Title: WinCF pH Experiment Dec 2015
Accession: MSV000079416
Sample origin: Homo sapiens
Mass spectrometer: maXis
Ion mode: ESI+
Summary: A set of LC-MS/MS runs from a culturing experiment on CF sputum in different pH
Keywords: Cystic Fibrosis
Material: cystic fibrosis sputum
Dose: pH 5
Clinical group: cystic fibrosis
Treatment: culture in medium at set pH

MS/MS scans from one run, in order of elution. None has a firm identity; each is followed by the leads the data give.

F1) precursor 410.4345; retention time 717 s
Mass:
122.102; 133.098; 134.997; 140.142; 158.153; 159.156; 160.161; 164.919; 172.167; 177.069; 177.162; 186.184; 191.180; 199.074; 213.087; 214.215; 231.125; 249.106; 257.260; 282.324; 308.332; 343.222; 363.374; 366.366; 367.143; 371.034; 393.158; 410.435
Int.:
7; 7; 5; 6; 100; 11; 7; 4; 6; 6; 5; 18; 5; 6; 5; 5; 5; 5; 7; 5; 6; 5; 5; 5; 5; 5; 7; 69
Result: Tentative composition C27H56NO+. (p = 0.58).
Peak formulas, by exact mass: 410.435: precursor; 214.215: C13H28NO+; 191.180: C14H23+; 186.184: C11H24NO+; 158.153: C9H20NO+

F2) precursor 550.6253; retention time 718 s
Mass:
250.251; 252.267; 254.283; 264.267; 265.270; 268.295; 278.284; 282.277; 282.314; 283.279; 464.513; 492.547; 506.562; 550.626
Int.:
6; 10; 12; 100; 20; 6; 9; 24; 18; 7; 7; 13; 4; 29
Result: Ion formula C38H80N+; adduct and structure open.

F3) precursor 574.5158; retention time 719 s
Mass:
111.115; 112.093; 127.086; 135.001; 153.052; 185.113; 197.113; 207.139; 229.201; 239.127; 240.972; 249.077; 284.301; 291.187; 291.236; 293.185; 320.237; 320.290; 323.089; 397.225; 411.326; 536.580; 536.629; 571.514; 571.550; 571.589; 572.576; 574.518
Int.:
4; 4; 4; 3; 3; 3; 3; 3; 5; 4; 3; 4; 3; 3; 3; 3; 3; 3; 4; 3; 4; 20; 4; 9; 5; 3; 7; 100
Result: Tentative composition C35H69NNaO3+. This ion alone may not settle the call.

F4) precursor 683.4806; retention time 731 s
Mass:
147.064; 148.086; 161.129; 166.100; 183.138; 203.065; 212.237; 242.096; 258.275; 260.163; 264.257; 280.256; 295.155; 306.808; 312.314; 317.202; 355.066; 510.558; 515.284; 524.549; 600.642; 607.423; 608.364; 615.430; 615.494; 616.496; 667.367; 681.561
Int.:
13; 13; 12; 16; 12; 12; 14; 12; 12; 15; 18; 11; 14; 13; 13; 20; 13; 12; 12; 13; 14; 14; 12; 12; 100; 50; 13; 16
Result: Fragments with one fitting formula: 148.086 C8H10N3+.

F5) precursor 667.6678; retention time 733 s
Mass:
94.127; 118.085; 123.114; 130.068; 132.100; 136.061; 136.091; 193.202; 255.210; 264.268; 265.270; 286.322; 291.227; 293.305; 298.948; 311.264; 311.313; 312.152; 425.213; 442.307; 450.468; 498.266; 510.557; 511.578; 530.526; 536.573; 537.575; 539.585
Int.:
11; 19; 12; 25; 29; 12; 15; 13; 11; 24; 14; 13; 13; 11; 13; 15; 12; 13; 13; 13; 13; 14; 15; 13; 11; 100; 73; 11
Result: Tentative composition C42H87N2O3+. This ion alone may not settle the call.

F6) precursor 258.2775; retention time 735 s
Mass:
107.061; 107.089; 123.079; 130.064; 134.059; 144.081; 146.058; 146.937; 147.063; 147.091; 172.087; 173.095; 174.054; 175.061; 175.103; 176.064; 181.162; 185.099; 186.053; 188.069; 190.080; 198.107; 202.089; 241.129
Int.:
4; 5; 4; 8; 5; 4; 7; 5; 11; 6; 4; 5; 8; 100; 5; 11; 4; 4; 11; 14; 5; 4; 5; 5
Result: Tentative composition C16H36NO+. Much of the strong signal is not assigned to this ion.

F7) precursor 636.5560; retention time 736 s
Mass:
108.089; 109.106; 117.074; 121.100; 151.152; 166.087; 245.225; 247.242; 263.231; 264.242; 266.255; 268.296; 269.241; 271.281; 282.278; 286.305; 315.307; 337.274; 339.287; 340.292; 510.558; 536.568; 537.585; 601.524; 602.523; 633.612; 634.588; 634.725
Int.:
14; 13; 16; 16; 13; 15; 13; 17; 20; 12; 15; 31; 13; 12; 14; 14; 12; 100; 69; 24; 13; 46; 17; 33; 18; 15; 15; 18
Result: Tentative composition C39H74NO5+.

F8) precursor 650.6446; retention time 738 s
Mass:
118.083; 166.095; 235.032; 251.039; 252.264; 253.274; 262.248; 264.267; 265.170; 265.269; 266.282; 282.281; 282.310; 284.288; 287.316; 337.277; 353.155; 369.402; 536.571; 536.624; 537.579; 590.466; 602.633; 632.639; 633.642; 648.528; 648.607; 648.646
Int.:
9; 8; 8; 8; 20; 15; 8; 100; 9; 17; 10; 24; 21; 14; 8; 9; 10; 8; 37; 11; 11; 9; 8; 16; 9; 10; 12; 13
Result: Likely formula C42H83NO3 ([M+H]+, ion C42H84NO3+). A better scan would help confirm this. (p = 0.86).
Peak formulas, by exact mass: 536.571: C36H74NO+; 266.282: C18H36N+; 264.267: C18H34N+

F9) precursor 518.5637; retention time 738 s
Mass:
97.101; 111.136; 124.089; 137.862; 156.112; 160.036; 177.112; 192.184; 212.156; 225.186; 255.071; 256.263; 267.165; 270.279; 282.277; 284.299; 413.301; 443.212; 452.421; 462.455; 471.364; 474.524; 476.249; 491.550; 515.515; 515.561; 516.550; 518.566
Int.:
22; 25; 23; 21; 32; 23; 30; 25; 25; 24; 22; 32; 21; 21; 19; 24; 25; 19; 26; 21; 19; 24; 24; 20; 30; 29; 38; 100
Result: Tentative composition C36H72N+. A better scan would help confirm this. Much of the strong signal is not assigned to this ion.

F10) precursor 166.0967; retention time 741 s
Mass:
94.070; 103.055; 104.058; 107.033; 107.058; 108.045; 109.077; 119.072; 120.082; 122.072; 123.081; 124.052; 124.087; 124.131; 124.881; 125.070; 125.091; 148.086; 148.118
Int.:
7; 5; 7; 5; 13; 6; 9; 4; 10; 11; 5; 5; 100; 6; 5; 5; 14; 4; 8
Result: Likely formula C8H11N3O ([M+H]+, ion C8H12N3O+). A better scan would help confirm this. (p = 0.90).
Peak formulas, by exact mass: 148.086: C8H10N3+ loss of H2O; 125.070: C6H9N2O+ loss of C2H3N; 124.087: C6H10N3+ loss of C2H2O; 122.072: C6H8N3+ loss of C2H4O

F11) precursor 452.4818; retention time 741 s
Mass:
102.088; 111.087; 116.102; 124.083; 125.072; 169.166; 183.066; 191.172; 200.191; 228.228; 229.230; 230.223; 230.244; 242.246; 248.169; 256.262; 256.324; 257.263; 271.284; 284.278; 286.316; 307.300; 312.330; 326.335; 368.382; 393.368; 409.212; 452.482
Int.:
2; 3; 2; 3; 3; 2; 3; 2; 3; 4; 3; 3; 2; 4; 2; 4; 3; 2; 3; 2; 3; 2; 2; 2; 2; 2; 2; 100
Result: Tentative composition C30H62NO+. A better scan would help confirm this.

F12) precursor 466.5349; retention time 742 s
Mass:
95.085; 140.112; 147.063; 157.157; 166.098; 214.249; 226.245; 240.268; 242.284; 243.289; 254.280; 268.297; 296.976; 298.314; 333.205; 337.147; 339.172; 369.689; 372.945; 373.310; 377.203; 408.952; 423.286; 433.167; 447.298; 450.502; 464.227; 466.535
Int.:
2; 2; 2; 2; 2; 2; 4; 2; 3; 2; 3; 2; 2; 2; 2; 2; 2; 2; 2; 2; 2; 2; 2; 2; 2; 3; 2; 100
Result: Tentative composition C32H68N+. A better scan would help confirm this.

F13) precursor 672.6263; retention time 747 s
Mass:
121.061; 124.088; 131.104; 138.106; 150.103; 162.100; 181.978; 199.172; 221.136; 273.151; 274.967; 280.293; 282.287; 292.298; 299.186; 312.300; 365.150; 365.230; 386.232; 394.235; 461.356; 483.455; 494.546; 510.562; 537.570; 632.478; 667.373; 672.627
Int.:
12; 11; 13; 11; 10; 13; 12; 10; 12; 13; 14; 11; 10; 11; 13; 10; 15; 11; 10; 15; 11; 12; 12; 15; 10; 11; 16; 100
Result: Tentative composition C42H83NNaO3+. This ion alone may not settle the call.

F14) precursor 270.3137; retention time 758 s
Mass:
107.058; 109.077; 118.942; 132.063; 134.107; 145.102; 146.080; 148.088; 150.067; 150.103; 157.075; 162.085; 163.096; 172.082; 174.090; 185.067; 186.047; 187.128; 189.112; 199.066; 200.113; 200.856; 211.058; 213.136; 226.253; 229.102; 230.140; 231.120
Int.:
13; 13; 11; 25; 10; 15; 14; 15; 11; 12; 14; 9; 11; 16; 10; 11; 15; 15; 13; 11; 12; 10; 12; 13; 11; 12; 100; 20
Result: Tentative composition C18H40N+. Much of the strong signal is not assigned to this ion.

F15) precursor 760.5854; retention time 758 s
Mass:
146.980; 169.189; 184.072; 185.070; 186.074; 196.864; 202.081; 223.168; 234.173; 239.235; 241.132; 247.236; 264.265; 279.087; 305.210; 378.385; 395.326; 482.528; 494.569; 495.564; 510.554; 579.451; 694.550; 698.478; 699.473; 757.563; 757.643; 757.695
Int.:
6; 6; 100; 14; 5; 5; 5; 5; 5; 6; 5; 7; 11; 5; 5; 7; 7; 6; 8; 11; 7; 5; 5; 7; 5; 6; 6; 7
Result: A weak lead: PC 34:1, C42H82NO8P, [M+H]+. A better scan would help confirm this. (p = 0.68).
Peak formulas, by exact mass: 694.550: C41H77NO5P+ loss of CH6O3; 482.528: C32H68NO+; 395.326: C21H48O4P+; 305.210: C19H29O3+; 239.235: C16H31O+; 223.168: C14H23O2+
